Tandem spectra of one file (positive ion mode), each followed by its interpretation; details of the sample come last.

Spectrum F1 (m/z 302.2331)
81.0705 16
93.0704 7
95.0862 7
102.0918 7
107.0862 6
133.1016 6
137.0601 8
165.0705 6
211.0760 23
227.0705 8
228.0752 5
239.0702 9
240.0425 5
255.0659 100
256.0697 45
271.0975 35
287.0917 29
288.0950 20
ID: Best ion formula, uncertain: C16H32NO4+. This ion alone may not settle the call. Much of the strong signal is not assigned to this ion. tR 939 s.

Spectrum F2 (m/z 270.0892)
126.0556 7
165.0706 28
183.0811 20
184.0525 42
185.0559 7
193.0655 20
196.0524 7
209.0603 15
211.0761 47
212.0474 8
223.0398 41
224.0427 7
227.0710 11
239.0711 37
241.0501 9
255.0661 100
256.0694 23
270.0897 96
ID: Reads as calcium adduct ion (CaC10H18N2O4+). (p = 0.77). tR 929 s.

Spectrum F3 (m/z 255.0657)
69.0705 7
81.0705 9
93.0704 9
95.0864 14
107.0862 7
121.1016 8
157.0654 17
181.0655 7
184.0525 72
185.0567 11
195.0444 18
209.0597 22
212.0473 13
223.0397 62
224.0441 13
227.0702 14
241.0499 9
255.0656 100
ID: Likely formula C15H10O4 ([M+H]+, ion C15H11O4+). (p = 0.82). tR 931 s.
Peak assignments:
- m/z 157.0654 C11H9O+
- m/z 181.0655 C13H9O+
- m/z 184.0525 C12H8O2+•
- m/z 195.0444 C13H7O2+
- m/z 212.0473 C13H8O3+•
- m/z 241.0499 C14H9O4+
- m/z 255.0656 C15H11O4+ precursor

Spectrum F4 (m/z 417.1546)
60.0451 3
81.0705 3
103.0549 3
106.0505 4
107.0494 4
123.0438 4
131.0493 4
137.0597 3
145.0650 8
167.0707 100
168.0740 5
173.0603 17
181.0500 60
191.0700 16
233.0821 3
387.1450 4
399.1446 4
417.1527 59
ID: Small ions: 145.0650 C10H9O+. Formula: undetermined. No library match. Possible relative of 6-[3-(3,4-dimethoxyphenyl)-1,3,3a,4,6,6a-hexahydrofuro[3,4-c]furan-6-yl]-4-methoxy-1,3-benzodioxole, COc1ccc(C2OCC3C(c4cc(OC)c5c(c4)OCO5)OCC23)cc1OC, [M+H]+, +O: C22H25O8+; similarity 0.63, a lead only. tR 943 s.

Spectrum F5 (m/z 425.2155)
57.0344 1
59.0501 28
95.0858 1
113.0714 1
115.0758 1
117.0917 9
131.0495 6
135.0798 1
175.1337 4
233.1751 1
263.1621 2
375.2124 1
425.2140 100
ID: Small ions: 131.0495 C9H7O+, 117.0917 C6H13O2+. Formula: undetermined. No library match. tR 935 s.

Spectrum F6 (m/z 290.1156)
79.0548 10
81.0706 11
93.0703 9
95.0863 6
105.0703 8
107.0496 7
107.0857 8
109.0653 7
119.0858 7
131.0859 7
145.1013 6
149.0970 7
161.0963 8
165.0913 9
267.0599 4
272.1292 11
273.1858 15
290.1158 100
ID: Composition C17H17NNaO2+; not identified further. This ion alone may not settle the call. (p = 0.96). tR 938 s.
Peak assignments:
- m/z 79.0548 C6H7+
- m/z 81.0706 C6H9+
- m/z 93.0703 C7H9+
- m/z 95.0863 C7H11+
- m/z 105.0703 C8H9+
- m/z 107.0496 C7H7O+
- m/z 107.0857 C8H11+
- m/z 109.0653 C7H9O+
- m/z 119.0858 C9H11+
- m/z 131.0859 C10H11+
- m/z 145.1013 C11H13+
- m/z 149.0970 C10H13O+
- m/z 161.0963 C11H13O+
- m/z 165.0913 C10H13O2+
- m/z 290.1158 C17H17NNaO2+ precursor

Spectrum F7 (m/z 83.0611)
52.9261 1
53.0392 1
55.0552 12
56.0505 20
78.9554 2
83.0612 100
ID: Neutral losses: HCN to 56.0505. Small ions: 53.0392 C4H5+. Formula: undetermined. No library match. tR 932 s.

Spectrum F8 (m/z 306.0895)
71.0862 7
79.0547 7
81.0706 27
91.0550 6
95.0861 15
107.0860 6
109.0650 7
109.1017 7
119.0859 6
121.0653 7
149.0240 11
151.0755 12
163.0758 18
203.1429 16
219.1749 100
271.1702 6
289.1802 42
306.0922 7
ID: Best ion formula, uncertain: C17H17KNO2+. This ion alone may not settle the call. Much of the strong signal is not assigned to this ion. tR 940 s.

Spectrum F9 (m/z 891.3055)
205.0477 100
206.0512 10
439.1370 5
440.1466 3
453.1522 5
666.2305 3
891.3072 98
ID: Likely formula C44H52O18 ([M+Na]+, ion C44H52NaO18+). (p = 0.81). tR 942 s.
Candidates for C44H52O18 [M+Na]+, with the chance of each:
- COc1cc(C(=O)C(CO)Oc2c(OC)cc(C3OCC4C(c5cc(OC)c(OC(CO)C(O)c6cc(OC)c(O)c(OC)c6)c(OC)c5)OCC34)cc2OC)cc(OC)c1O (in silico) 0.14
- COc1cc(C(=O)C(CO)Oc2c(OC)cc(C(O)C(CO)Oc3c(OC)cc(C4OCC5C(c6cc(OC)c(O)c(OC)c6)OCC45)cc3OC)cc2OC)cc(OC)c1O (in silico) 0.04
- something else 0.82
Peak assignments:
- m/z 205.0477 C9H10NaO4+
- m/z 453.1522 C32H21O3+
- m/z 891.3072 C44H52NaO18+ precursor

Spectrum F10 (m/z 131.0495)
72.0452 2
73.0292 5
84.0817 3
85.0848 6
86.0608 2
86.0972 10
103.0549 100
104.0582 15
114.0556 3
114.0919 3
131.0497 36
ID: Composition C9H7O+; not identified further. A better scan would help confirm this. (p = 0.94). tR 940 s.
Peak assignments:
- m/z 103.0549 C8H7+
- m/z 131.0497 C9H7O+ precursor

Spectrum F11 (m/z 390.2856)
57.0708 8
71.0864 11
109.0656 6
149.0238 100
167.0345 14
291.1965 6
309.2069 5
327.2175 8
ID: Small ions: 149.0238 C8H5O3+, 109.0656 C7H9O+, 71.0864 C5H11+. Possible markers: 149.0238 (phthalate). Formula: undetermined. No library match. tR 936 s.

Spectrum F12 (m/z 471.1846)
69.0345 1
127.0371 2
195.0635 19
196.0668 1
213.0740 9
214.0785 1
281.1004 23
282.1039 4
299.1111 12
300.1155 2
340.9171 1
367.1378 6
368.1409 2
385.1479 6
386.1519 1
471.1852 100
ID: [M+Na]+ of C20H32O11, probably CC(O)CC(=O)OC(C)CC(=O)OC(C)CC(=O)OC(C)CC(=O)OC(C)CC(=O)O. Likely class: Carboxylic acids and derivatives. (p = 0.78). tR 929 s.
Candidates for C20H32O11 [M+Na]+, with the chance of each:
- CC(O)CC(=O)OC(C)CC(=O)OC(C)CC(=O)OC(C)CC(=O)OC(C)CC(=O)O 0.78
- something else 0.22
Peak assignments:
- m/z 127.0371 C4H8NaO3+
- m/z 195.0635 C8H12NaO4+
- m/z 213.0740 C8H14NaO5+
- m/z 281.1004 C12H18NaO6+
- m/z 299.1111 C12H20NaO7+
- m/z 367.1378 C16H24NaO8+
- m/z 385.1479 C16H26NaO9+
- m/z 471.1852 C20H32NaO11+ precursor

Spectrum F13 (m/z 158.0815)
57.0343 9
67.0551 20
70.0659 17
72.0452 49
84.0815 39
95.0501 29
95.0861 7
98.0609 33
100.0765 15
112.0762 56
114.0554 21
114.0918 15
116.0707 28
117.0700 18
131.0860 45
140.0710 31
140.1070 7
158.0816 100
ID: Likely formula C7H11NO3 ([M+H]+, ion C7H12NO3+). (p = 0.75). tR 936 s.
Peak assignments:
- m/z 57.0343 C3H5O+
- m/z 67.0551 C5H7+
- m/z 70.0659 C4H8N+
- m/z 72.0452 C3H6NO+
- m/z 84.0815 C5H10N+
- m/z 95.0501 C6H7O+
- m/z 98.0609 C5H8NO+
- m/z 100.0765 C5H10NO+
- m/z 112.0762 C6H10NO+
- m/z 114.0554 C5H8NO2+
- m/z 114.0918 C6H12NO+
- m/z 116.0707 C5H10NO2+
- m/z 140.0710 C7H10NO2+
- m/z 158.0816 C7H12NO3+ precursor

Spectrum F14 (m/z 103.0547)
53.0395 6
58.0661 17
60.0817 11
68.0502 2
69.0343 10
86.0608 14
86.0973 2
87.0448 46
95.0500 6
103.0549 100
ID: Composition C8H7+; not identified further. Possibly formed in the source. tR 939 s.

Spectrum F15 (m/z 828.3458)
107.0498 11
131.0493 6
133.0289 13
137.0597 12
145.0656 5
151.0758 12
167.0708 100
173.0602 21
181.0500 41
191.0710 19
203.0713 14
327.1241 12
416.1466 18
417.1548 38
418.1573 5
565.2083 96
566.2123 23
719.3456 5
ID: [M+NH4]+ of C42H50O16; a weak lead is COc1cc(C(O)C(CO)Oc2c(OC)cc(C3OCC4C(c5cc(OC)c(OC(CO)C(O)c6ccc(O)c(OC)c6)c(OC)c5)OCC34)cc2OC)ccc1O or something close to it. (p = 0.52). tR 935 s.
Candidates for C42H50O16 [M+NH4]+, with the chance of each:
- COc1cc(C(O)C(CO)Oc2ccc(C(O)C(CO)Oc3c(OC)cc(C4OCC5C(c6cc(OC)c(O)c(OC)c6)OCC45)cc3OC)cc2OC)ccc1O 0.20
- COc1cc(C(O)C(CO)Oc2c(OC)cc(C3OCC4C(c5cc(OC)c(OC(CO)C(O)c6ccc(O)c(OC)c6)c(OC)c5)OCC34)cc2OC)ccc1O 0.07
- Phyllostadimer A, COc1cc(C(O)C2COC(c3cc(OC)c(O)c(OC)c3)C(C3COC(C(O)c4ccc(O)c(OC)c4)COC3c3cc(OC)c(O)c(OC)c3)CO2)ccc1O 0.03
- something else 0.70
Peak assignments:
- m/z 107.0498 C7H7O+
- m/z 131.0493 C9H7O+
- m/z 133.0289 C8H5O2+
- m/z 137.0597 C8H9O2+
- m/z 145.0656 C10H9O+
- m/z 151.0758 C9H11O2+
- m/z 167.0708 C9H11O3+
- m/z 173.0602 C11H9O2+
- m/z 181.0500 C9H9O4+
- m/z 191.0710 C11H11O3+
- m/z 203.0713 C12H11O3+
- m/z 327.1241 C19H19O5+
- m/z 416.1466 C32H18N+
- m/z 565.2083 C31H33O10+
- m/z 719.3456 C41H51O11+

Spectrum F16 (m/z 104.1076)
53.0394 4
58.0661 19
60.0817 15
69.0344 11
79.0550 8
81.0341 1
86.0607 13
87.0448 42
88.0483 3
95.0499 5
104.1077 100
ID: Composition C5H14NO+; not identified further. tR 936 s.

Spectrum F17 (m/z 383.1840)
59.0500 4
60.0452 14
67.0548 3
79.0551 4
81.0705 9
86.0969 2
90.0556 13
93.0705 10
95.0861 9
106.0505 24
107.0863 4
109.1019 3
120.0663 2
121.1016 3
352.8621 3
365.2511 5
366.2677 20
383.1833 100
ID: Small ions: 121.1016 C9H13+, 120.0663 C4H10NO3+, 109.1019 C8H13+, 107.0863 C8H11+, 106.0505 C3H8NO3+, 95.0861 C7H11+, 93.0705 C7H9+, 90.0556 C3H8NO2+, 86.0969 C5H12N+, 81.0705 C6H9+, 79.0551 C6H7+, 67.0548 C5H7+. Formula: undetermined. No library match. tR 929 s.

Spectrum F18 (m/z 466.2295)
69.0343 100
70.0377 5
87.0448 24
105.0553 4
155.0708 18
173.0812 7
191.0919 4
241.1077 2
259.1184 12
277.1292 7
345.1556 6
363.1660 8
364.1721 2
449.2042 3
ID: Tentatively CC(O)CC(=O)OC(C)CC(=O)OC(C)CC(=O)OC(C)CC(=O)OC(C)CC(=O)O (C20H32O11, [M+NH4]+). (p = 0.68). tR 929 s.
Candidates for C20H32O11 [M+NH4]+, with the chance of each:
- CC(O)CC(=O)OC(C)CC(=O)OC(C)CC(=O)OC(C)CC(=O)OC(C)CC(=O)O 0.68
- something else 0.32
Peak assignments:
- m/z 69.0343 C4H5O+
- m/z 87.0448 C4H7O2+
- m/z 105.0553 C4H9O3+
- m/z 155.0708 C8H11O3+
- m/z 173.0812 C8H13O4+
- m/z 259.1184 C12H19O6+
- m/z 277.1292 C12H21O7+
- m/z 345.1556 C16H25O8+
- m/z 363.1660 C16H27O9+

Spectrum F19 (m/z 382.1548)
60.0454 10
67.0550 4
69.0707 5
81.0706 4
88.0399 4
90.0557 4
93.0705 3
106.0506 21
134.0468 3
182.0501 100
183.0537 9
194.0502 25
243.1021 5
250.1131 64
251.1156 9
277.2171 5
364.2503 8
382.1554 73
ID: [M+H]+ of C16H23N5O4S, probably CSc1nc(NCC=C(C)C)c2ncn(C3OC(CO)C(O)C3O)c2n1. Likely class: Purine nucleosides. (p = 0.72). tR 935 s.
Candidates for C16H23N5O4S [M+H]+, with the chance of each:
- CSc1nc(NCC=C(C)C)c2ncn(C3OC(CO)C(O)C3O)c2n1 0.72
- something else 0.28
Peak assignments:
- m/z 60.0454 C2H6NO+
- m/z 69.0707 C5H9+
- m/z 106.0506 C3H8NO3+
- m/z 182.0501 C6H8N5S+
- m/z 250.1131 C11H16N5S+
- m/z 382.1554 C16H24N5O4S+ precursor

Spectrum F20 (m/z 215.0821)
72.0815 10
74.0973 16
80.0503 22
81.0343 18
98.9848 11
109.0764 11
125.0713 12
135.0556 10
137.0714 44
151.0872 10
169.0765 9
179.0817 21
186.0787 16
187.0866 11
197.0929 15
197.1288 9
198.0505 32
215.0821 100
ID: Composition C12H11N2O2+; not identified further. tR 943 s.

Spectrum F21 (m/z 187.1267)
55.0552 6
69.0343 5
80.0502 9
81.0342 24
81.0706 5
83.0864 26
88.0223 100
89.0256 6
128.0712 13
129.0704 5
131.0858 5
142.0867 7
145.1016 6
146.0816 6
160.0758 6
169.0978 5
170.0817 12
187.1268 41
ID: [M+H]+ of C9H18N2S; a weak lead is 3-cyclohexyl-1,1-dimethylthiourea, CN(C)C(=S)NC1CCCCC1 or something close to it. (p = 0.51). tR 934 s.
Candidates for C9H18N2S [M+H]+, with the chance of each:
- 3-cyclohexyl-1,1-dimethylthiourea, CN(C)C(=S)NC1CCCCC1 0.35
- something else 0.65
Peak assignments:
- m/z 55.0552 C4H7+
- m/z 80.0502 C5H6N+
- m/z 81.0706 C6H9+
- m/z 83.0864 C6H11+
- m/z 88.0223 C3H6NS+
- m/z 187.1268 C9H19N2S+ precursor

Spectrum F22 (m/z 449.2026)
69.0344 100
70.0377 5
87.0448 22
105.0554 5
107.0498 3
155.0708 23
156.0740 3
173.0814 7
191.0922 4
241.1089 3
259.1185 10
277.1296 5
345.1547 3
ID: [M+H]+ of C20H32O11, probably CC(O)CC(=O)OC(C)CC(=O)OC(C)CC(=O)OC(C)CC(=O)OC(C)CC(=O)O. Likely class: Carboxylic acids and derivatives. (p = 0.76). tR 931 s.
Candidates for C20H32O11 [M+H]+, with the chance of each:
- CC(O)CC(=O)OC(C)CC(=O)OC(C)CC(=O)OC(C)CC(=O)OC(C)CC(=O)O 0.76
- something else 0.24
Peak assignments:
- m/z 69.0344 C4H5O+
- m/z 87.0448 C4H7O2+
- m/z 105.0554 C4H9O3+
- m/z 155.0708 C8H11O3+
- m/z 173.0814 C8H13O4+
- m/z 191.0922 C8H15O5+
- m/z 259.1185 C12H19O6+
- m/z 277.1296 C12H21O7+

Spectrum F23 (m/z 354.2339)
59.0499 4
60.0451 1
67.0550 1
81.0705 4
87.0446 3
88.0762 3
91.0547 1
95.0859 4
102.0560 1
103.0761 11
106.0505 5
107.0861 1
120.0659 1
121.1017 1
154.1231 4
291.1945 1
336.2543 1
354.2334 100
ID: Small ions: 154.1231 C9H16NO+, 121.1017 C9H13+, 120.0659 C4H10NO3+, 107.0861 C8H11+, 106.0505 C3H8NO3+, 103.0761 C5H11O2+, 102.0560 C4H8NO2+, 95.0859 C7H11+, 91.0547 C7H7+, 88.0762 C4H10NO+, 87.0446 C4H7O2+, 81.0705 C6H9+, 67.0550 C5H7+, 60.0451 C2H6NO+, 59.0499 C3H7O+. Formula: undetermined. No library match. tR 940 s.

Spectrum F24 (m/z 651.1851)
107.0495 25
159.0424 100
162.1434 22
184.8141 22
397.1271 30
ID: Best ion formula, uncertain: C32H36KO12+. This ion alone may not settle the call. (p = 0.57). tR 937 s.
Peak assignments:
- m/z 107.0495 C7H7O+
- m/z 159.0424 C5H12KO3+
- m/z 397.1271 C17H26KO8+

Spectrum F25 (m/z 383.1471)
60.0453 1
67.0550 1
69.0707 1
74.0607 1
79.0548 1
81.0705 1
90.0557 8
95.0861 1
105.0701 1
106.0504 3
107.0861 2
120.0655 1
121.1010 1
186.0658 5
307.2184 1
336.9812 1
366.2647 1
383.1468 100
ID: Likely formula C20H24O6 ([M+Na]+, ion C20H24NaO6+). tR 939 s.

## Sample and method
Organism or sample type: Cyrtopodium glutiniferum
Instrument: Q Exactive Plus
Preparation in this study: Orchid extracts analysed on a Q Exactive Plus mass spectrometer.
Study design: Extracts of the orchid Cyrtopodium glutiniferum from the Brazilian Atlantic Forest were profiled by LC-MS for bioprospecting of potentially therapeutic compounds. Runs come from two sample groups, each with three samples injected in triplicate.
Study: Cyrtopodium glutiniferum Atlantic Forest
